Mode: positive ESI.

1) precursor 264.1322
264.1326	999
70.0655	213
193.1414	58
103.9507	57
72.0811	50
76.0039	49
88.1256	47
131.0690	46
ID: Tentatively CC(C)CC1NC(=O)C(CCC(N)=O)NC1=O or a related isomer (C11H19N3O3, [M+Na]+). Another ion of the same compound would help confirm this. Retention time: 1.0 min.
Peaks:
  m/z 264.1326 precursor
  m/z 76.0039 CH2NO3+ loss of C10H17N2Na
  m/z 72.0811 C4H10N+ loss of C7H9N2NaO3
  m/z 70.0655 C4H8N+ loss of C7H11N2NaO3

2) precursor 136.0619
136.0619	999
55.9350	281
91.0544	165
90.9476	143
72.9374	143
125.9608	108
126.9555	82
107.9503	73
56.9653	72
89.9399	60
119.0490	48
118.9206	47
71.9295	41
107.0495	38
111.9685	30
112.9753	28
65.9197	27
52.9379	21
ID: Reads as inorganic or metal-containing ion. Retention time: 1.0 min.

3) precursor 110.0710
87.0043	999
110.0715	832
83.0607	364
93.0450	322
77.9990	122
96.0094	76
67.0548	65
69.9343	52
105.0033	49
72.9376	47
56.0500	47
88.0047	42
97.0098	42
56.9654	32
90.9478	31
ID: Ion C5H8N3+, likely [M+H]+ of C5H7N3; structure open. Retention time: 1.0 min.

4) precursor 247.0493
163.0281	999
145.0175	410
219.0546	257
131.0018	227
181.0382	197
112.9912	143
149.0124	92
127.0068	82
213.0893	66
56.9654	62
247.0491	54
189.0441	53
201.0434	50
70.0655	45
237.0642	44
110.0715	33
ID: Reads as metal adduct ion. Retention time: 1.0 min.

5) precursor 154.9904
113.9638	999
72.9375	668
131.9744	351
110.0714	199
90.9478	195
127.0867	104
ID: Reads as inorganic or metal-containing ion. Retention time: 1.0 min.

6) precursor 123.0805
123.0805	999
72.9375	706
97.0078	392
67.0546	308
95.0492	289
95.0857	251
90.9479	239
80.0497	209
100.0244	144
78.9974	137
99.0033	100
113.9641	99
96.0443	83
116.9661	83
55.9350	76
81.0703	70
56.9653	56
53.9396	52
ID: Tentative composition C8H11O+. The call may need more than this one scan. Retention time: 1.0 min.

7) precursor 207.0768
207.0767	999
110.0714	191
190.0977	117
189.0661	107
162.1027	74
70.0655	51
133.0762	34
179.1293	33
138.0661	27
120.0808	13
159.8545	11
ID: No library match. Formula: undetermined. Mass differences fit H2O to 189.0661, C2H2O3 to 133.0762. Small ions: 138.0661 C6H8N3O+, 133.0762 C8H9N2+, 120.0808 C8H10N+, 70.0655 C4H8N+. Often a marker: 70.0655 (proline immonium); isomers are possible. Retention time: 1.1 min.

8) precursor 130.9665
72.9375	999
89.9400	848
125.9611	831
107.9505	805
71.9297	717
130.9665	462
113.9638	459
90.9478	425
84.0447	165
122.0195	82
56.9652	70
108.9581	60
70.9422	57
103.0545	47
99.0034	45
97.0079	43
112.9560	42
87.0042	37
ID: Probably not a sample metabolite as such: iron adduct ion, FeC2H5NO2+. Retention time: 1.2 min.

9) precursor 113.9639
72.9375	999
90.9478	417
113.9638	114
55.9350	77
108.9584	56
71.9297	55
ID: Reads as inorganic or metal-containing ion. Retention time: 1.2 min.

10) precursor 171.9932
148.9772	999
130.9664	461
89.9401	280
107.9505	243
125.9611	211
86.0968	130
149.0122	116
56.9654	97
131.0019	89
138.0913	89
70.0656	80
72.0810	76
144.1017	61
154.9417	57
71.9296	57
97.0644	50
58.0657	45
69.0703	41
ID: Reads as inorganic or metal-containing ion. Retention time: 1.2 min.

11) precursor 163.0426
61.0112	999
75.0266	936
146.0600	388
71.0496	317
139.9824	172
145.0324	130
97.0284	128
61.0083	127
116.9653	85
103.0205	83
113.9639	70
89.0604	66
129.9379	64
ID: Ion C6H11O3S+, likely [M+H]+ of C6H10O3S; structure open. Retention time: 1.3 min.
Possible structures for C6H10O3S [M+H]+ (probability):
  CSC(=O)C(C)OC(C)=O 13%
  (2-methyl-1,3-oxathiolan-5-yl) acetate, CC(=O)OC1CSC(C)O1 6%
  3-(acetylthio)isobutyric acid, CC(=O)SCC(C)C(=O)O 5%
  something else 76%
Peaks:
  m/z 145.0324 C6H9O2S+ loss of H2O
  m/z 103.0205 C4H7OS+ loss of C2H4O2
  m/z 97.0284 C5H5O2+ loss of CH6OS
  m/z 89.0604 C4H9O2+ loss of C2H2OS
  m/z 75.0266 C3H7S+ loss of C3H4O3
  m/z 71.0496 C4H7O+ loss of C2H4O2S
  m/z 61.0112 C2H5S+ loss of C4H6O3

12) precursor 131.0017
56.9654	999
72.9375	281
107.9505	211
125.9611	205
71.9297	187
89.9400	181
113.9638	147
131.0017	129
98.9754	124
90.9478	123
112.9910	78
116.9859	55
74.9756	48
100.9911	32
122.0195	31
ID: Reads as inorganic or metal-containing ion. Retention time: 1.3 min.

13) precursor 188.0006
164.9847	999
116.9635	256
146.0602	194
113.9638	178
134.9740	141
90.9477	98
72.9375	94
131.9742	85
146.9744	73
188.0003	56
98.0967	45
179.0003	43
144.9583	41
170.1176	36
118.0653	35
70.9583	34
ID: Reads as inorganic or metal-containing ion. Retention time: 1.3 min.

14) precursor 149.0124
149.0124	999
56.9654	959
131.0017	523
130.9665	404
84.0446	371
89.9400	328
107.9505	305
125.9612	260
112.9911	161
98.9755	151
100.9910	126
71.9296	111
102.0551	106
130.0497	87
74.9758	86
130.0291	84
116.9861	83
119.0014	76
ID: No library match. Formula: undetermined. Mass differences fit H2O to 131.0017, 2 H2O to 112.9911, C3H9N to 89.9400. Small ions: 84.0446 C4H6NO+. Often a marker: 84.0446 (glutamate or glutamine fragment); isomers are possible. Retention time: 1.3 min.

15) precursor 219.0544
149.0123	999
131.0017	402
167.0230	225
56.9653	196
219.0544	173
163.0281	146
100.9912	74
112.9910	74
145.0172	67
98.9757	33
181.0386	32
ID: Probably not a sample metabolite as such: calcium adduct ion, CaC7H15O5+. Retention time: 1.3 min.

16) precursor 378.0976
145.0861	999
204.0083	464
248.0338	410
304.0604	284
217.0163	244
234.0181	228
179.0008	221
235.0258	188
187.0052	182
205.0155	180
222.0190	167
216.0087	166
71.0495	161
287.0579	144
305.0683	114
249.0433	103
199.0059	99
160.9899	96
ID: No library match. Formula: undetermined. Small ions: 145.0861 C7H13O3+, 71.0495 C4H7O+. Retention time: 1.3 min.

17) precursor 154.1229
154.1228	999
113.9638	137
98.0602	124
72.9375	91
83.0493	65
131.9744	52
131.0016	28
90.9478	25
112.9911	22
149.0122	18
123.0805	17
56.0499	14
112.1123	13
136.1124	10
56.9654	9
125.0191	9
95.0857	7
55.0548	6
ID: Ion C9H16NO+, likely [M+H]+ of C9H15NO; structure open. Retention time: 1.3 min.

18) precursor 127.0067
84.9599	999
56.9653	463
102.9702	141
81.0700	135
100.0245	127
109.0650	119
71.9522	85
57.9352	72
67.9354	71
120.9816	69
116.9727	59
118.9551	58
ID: Reads as inorganic or metal-containing ion. Retention time: 1.3 min.

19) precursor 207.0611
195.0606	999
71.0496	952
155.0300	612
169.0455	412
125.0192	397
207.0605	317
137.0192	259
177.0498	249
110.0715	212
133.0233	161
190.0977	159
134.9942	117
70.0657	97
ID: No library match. Formula: undetermined. Mass differences fit CH2O to 177.0498. Retention time: 1.3 min.

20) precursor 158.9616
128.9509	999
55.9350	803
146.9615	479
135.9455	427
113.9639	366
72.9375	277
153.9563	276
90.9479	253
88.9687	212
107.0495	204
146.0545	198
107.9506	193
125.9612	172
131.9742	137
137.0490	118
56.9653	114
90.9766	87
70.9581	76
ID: Reads as inorganic or metal-containing ion. Retention time: 1.4 min.

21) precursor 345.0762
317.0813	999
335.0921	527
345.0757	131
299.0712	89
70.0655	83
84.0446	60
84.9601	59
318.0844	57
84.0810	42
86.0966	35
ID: Tentative composition C21H13O5+. Retention time: 1.4 min.
Peaks:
  m/z 345.0757 precursor
  m/z 317.0813 C20H13O4+ loss of CO
  m/z 299.0712 C20H11O3+ loss of CH2O2

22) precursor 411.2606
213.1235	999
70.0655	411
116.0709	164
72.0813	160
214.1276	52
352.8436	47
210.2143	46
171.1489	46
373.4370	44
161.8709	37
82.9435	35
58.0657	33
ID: [M+H]+ of C20H34N4O5; probably CC(C)C(N)C(=O)NC(C(=O)N1CCCC1C(=O)N1CCCC1C(=O)O)C(C)C or a near isomer. Retention time: 1.5 min.
Possible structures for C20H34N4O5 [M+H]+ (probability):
  CC(C)C(N)C(=O)NC(C(=O)N1CCCC1C(=O)N1CCCC1C(=O)O)C(C)C 75%
  something else 25%
Peaks:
  m/z 213.1235 C10H17N2O3+ loss of C10H18N2O2
  m/z 171.1489 C9H19N2O+
  m/z 116.0709 C5H10NO2+
  m/z 72.0813 C4H10N+
  m/z 70.0655 C4H8N+

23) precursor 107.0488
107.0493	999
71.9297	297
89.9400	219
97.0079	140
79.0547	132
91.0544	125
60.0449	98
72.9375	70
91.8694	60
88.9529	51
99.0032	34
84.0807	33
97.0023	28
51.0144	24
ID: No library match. Formula: undetermined. Mass differences fit CO to 79.0547. Small ions: 91.0544 C7H7+, 79.0547 C6H7+. Often a marker: 91.0544 (benzyl or tropylium); isomers are possible. Retention time: 1.5 min.

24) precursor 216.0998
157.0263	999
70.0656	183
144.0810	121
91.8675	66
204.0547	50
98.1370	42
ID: The ion is C11H15NNaO2+. A better scan would help confirm this. Retention time: 1.5 min.
Peaks:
  m/z 157.0263 C8H6NaO2+ loss of C3H9N
  m/z 144.0810 C10H10N+ loss of CH5NaO2
  m/z 70.0656 C4H8N+ loss of C7H7NaO2

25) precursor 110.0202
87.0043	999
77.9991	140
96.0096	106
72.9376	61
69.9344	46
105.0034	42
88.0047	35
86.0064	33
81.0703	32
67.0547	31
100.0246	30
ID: Probably not a sample metabolite as such: magnesium adduct ion, MgC2H4N3O+. A better scan would help confirm this. Retention time: 1.6 min.

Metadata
Organism or sample type: Pseudomonas psychrophila
Mass spectrometer: Q Exactive
Preparation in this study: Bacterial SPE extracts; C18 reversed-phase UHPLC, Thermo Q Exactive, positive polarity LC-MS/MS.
Sample: method: C18 RP, positive, Q Exactive
Data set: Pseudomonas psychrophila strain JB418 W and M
Keywords: bacteria, cheese culture
